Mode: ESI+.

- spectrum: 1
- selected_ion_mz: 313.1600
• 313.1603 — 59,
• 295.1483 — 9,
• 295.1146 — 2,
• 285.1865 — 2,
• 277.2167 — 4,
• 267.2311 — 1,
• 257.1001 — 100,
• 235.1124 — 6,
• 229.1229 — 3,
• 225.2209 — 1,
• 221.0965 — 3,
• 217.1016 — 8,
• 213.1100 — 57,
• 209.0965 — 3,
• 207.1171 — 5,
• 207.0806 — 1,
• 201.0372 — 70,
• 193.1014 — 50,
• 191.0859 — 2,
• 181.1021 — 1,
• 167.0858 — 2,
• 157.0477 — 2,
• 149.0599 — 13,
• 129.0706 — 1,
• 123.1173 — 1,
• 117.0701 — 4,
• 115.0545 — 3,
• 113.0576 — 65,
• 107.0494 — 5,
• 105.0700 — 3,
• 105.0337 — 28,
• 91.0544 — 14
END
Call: The ion is C23H21O+. This scan alone may not settle the call. Some main peaks are unassigned, so the spectrum may be mixed. Retention time: 13.3 min.

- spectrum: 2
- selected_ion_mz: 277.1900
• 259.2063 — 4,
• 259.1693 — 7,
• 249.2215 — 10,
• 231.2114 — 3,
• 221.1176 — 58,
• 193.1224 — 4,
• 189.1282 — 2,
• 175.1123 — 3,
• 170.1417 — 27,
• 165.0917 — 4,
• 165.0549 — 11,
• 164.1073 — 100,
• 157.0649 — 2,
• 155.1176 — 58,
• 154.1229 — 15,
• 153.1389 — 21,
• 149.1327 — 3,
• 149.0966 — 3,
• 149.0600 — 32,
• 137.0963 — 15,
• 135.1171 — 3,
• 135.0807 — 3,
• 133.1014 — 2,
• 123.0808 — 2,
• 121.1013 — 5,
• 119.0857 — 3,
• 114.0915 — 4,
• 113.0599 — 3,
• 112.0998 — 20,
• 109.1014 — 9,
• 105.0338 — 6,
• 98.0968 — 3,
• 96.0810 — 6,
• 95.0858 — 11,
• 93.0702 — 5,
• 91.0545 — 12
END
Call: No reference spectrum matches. No formula scored well. Small ions: 164.1073 C10H14NO+, 154.1229 C9H16NO+, 153.1389 C9H17N2+, 137.0963 C9H13O+, 109.1014 C8H13+, 96.0810 C6H10N+, 95.0858 C7H11+, 91.0545 C7H7+. Retention time: 12.7 min.

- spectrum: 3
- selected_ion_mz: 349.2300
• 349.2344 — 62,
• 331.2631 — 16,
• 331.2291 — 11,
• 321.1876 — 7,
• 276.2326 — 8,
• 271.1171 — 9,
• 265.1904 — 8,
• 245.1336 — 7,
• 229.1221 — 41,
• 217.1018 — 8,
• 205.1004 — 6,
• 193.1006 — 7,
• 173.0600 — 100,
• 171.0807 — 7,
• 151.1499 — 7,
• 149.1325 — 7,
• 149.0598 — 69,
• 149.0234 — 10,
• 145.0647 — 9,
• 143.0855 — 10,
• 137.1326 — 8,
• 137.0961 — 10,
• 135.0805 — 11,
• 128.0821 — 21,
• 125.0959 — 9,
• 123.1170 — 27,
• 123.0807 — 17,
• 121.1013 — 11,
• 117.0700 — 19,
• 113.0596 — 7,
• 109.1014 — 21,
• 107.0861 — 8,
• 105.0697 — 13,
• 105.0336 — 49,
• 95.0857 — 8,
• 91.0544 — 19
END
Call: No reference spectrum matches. No formula scored well. Small ions: 149.1325 C11H17+, 143.0855 C11H11+, 137.1326 C10H17+, 123.1170 C9H15+, 123.0807 C8H11O+, 121.1013 C9H13+, 117.0700 C9H9+, 109.1014 C8H13+, 107.0861 C8H11+, 105.0697 C8H9+, 95.0857 C7H11+, 91.0544 C7H7+. Retention time: 12.9 min.

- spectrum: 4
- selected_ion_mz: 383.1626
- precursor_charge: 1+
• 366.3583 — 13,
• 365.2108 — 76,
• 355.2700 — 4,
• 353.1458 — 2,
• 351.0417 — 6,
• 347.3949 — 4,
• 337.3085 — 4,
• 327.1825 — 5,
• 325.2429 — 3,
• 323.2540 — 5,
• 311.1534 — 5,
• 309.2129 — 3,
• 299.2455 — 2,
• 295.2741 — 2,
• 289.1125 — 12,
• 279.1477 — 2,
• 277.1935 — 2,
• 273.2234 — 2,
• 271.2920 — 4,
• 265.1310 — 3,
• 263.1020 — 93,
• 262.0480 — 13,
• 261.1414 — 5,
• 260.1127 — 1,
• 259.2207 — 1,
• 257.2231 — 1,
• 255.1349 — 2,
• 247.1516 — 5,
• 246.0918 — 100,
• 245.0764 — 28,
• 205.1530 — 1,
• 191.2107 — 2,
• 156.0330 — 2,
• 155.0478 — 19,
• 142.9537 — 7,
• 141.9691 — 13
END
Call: The ion is C24H24NaO3+. This scan alone may not settle the call. Some main peaks are unassigned, so the spectrum may be mixed. Retention time: 13.1 min.

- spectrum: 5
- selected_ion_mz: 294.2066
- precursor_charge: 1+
• 294.2078 — 100 [C17H28NO3+ precursor],
• 276.9857 — 5,
• 276.2308 — 11,
• 271.7465 — 4,
• 267.7184 — 4,
• 267.1235 — 4,
• 260.7912 — 5,
• 234.1267 — 5,
• 234.0988 — 5,
• 221.1172 — 95 [C13H17O3+ loss of C4H11N],
• 203.1064 — 43,
• 192.0091 — 4,
• 175.1119 — 21 [C12H15O+ loss of C5H13NO2],
• 171.9147 — 4,
• 161.0961 — 13 [C11H13O+ loss of C6H15NO2],
• 145.1012 — 7 [C11H13+ loss of C6H15NO3],
• 133.0648 — 34 [C9H9O+ loss of C8H19NO2],
• 131.0850 — 5 [C10H11+ loss of C7H17NO3],
• 107.0852 — 4,
• 106.9078 — 5,
• 91.0545 — 8 [C7H7+]
END
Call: Ion C17H28NO3+, likely [M+NH4]+ of C17H24O3; structure open. Likely class: Benzene and substituted derivatives. (p = 0.77). Retention time: 12.8 min.

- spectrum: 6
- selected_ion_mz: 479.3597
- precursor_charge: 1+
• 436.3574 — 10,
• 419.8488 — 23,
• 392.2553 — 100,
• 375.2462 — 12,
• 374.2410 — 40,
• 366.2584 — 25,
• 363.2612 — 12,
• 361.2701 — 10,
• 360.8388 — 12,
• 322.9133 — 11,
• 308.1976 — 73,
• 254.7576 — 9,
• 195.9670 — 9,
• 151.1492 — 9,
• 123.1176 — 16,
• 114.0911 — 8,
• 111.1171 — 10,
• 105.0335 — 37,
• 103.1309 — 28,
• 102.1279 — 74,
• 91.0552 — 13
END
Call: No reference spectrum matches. No formula scored well. Small ions: 123.1176 C9H15+, 111.1171 C8H15+, 102.1279 C6H16N+, 91.0552 C7H7+. Retention time: 13.2 min.

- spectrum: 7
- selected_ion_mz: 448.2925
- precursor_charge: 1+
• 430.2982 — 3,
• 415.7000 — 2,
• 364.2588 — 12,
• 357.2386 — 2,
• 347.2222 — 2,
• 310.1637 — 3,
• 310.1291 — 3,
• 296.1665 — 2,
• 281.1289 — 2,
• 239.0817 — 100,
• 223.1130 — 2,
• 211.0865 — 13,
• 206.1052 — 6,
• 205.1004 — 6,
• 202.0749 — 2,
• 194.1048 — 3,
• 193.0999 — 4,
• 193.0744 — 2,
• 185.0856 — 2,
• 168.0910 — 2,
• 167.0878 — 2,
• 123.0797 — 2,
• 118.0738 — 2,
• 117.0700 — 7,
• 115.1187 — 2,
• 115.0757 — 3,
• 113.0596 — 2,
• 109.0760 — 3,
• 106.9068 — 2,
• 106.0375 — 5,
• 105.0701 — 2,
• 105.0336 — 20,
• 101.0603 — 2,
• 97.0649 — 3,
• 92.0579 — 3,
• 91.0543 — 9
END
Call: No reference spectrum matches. No formula scored well. Small ions: 117.0700 C9H9+, 91.0543 C7H7+. Retention time: 13.4 min.

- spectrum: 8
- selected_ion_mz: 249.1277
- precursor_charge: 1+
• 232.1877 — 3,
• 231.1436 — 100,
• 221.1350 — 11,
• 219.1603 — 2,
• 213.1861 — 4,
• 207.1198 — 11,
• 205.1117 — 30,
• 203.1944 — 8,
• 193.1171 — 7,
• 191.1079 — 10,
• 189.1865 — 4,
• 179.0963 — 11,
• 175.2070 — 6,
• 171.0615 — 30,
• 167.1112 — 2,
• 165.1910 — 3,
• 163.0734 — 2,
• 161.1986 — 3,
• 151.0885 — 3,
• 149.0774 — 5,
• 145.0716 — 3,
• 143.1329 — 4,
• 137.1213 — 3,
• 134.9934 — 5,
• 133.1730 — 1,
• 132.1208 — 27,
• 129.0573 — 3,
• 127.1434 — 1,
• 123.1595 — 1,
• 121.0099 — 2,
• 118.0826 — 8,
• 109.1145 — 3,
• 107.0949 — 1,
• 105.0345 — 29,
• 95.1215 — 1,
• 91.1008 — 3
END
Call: The ion is C18H17O+. This scan alone may not settle the call. Some main peaks are unassigned, so the spectrum may be mixed. Retention time: 13.1 min.

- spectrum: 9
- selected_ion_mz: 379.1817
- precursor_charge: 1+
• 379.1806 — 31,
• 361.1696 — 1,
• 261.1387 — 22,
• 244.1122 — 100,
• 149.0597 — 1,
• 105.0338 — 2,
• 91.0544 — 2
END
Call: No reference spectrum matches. Ranked ion formulas (unconfirmed): C23H24FN2O2+ (94% of fragment height); C26H23N2O+ (95% of fragment height). Retention time: 13.4 min.

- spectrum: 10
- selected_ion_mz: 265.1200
• 247.2060 — 2,
• 247.1125 — 2,
• 223.1120 — 1,
• 209.1173 — 1,
• 207.1748 — 1,
• 161.0600 — 2,
• 147.0444 — 13 [C9H7O2+ loss of C9H10],
• 145.0650 — 2,
• 109.1015 — 1,
• 105.0337 — 100 [C7H5O+ loss of C11H12O]
END
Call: Tentative composition C18H17O2+. (p = 0.69). Retention time: 13.5 min.

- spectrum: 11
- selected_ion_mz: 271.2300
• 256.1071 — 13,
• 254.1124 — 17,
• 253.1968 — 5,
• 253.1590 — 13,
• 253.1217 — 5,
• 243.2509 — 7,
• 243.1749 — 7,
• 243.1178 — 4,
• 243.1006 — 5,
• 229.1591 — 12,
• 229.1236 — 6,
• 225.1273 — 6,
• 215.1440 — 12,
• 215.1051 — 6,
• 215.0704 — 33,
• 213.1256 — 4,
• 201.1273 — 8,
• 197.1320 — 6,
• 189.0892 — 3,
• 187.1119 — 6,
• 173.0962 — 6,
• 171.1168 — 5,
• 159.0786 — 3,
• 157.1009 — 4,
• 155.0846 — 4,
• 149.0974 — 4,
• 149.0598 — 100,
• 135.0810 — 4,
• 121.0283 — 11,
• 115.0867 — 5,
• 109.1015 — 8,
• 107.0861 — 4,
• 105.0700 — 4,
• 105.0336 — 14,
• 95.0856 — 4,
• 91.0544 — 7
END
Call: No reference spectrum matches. No formula scored well. Retention time: 13.0 min.

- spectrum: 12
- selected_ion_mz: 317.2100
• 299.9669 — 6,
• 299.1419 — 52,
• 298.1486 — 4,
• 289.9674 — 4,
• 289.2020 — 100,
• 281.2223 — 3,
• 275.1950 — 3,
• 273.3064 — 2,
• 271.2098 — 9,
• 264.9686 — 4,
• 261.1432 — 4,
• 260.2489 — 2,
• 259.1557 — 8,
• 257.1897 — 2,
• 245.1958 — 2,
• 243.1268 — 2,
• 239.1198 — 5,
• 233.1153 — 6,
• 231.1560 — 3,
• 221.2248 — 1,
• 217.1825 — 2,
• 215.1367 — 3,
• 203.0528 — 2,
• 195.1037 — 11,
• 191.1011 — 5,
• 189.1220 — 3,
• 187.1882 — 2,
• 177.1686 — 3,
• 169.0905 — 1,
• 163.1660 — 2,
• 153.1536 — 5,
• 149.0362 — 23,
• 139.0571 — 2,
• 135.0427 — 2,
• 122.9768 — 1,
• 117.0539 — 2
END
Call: Tentative composition C20H29O3+. This scan alone may not settle the call. Some main peaks are unassigned, so the spectrum may be mixed. Retention time: 13.3 min.

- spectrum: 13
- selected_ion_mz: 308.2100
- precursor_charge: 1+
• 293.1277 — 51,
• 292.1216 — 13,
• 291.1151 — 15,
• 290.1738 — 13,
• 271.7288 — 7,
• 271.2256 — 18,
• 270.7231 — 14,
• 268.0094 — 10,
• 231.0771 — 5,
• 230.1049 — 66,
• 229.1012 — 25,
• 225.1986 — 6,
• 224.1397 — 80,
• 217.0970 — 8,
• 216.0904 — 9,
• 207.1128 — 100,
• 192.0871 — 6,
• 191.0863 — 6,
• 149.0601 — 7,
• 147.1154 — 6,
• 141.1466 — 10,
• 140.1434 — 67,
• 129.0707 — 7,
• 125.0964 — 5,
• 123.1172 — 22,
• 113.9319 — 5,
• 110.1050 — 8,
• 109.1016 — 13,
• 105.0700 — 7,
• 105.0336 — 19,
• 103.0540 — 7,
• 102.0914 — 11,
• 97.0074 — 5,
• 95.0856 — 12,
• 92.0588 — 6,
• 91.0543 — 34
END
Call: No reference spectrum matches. No formula scored well. Small ions: 140.1434 C9H18N+, 129.0707 C10H9+, 123.1172 C9H15+, 109.1016 C8H13+, 105.0700 C8H9+, 103.0540 C8H7+, 102.0914 C5H12NO+, 95.0856 C7H11+, 91.0543 C7H7+. Retention time: 12.9 min.

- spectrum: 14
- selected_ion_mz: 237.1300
• 237.1278 — 73 [C17H17O+ precursor],
• 219.2117 — 2,
• 219.1748 — 2,
• 219.1173 — 28 [C17H15+ loss of H2O],
• 219.0803 — 7,
• 209.0963 — 11 [C15H13O+ loss of C2H4],
• 204.0939 — 3,
• 195.0363 — 27,
• 193.1013 — 2,
• 193.0648 — 2,
• 191.0858 — 12 [C15H11+ loss of C2H6O],
• 181.1007 — 1,
• 179.1434 — 1,
• 163.1478 — 1,
• 159.0806 — 4 [C11H11O+ loss of C6H6],
• 159.0445 — 3,
• 158.0601 — 1,
• 149.0598 — 1,
• 145.0650 — 11 [C10H9O+ loss of C7H8],
• 143.0856 — 1,
• 135.1172 — 1,
• 134.9787 — 3,
• 133.0650 — 12 [C9H9O+ loss of C8H8],
• 131.0858 — 4,
• 131.0493 — 2,
• 123.1171 — 1,
• 121.1015 — 2,
• 117.0701 — 100 [C9H9+ loss of C8H8O],
• 116.9682 — 28,
• 115.0544 — 4,
• 109.1014 — 2,
• 107.0494 — 2,
• 105.0700 — 7 [C8H9+ loss of C9H8O],
• 105.0337 — 84 [C7H5O+ loss of C10H12],
• 95.0856 — 1,
• 91.0545 — 15 [C7H7+ loss of C10H10O]
END
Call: Ion C17H17O+, likely [M+H]+ of C17H16O; structure open. (p = 0.86). Retention time: 13.1 min.

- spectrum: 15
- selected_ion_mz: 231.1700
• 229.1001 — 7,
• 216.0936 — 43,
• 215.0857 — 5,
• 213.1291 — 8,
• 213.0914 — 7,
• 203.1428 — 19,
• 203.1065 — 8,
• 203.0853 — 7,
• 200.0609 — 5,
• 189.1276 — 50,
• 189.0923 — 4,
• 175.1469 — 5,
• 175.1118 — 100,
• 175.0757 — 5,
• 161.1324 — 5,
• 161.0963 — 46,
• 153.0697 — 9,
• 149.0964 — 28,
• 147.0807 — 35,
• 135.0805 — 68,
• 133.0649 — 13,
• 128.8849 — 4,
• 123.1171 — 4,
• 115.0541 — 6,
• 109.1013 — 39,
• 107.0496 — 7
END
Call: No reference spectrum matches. No formula scored well. Small ions: 109.1013 C8H13+. Retention time: 13.5 min.

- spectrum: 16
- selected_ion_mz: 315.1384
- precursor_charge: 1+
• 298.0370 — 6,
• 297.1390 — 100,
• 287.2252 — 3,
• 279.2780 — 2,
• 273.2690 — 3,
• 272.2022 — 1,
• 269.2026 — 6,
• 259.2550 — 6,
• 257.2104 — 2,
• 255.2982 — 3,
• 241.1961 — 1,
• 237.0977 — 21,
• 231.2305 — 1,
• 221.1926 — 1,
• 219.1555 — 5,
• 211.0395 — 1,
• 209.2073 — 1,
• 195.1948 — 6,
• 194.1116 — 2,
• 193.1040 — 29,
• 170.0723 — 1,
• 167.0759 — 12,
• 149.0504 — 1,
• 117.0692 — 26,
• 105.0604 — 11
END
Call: The ion is C22H19O2+. This scan alone may not settle the call. Some main peaks are unassigned, so the spectrum may be mixed. Retention time: 12.8 min.

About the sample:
Sample origin: Homo sapiens
Mass spectrometer: LTQ Orbitrap Velos
Study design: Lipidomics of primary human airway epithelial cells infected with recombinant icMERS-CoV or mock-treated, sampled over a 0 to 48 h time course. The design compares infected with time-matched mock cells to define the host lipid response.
Extract: MPLEx chloroform/methanol, lipid phase
Method: lipidomics, positive mode, LC-MS/MS, LTQ Orbitrap Velos
Time: 36 h
Treatment: mock infection
Material: primary human airway epithelial cells
Project: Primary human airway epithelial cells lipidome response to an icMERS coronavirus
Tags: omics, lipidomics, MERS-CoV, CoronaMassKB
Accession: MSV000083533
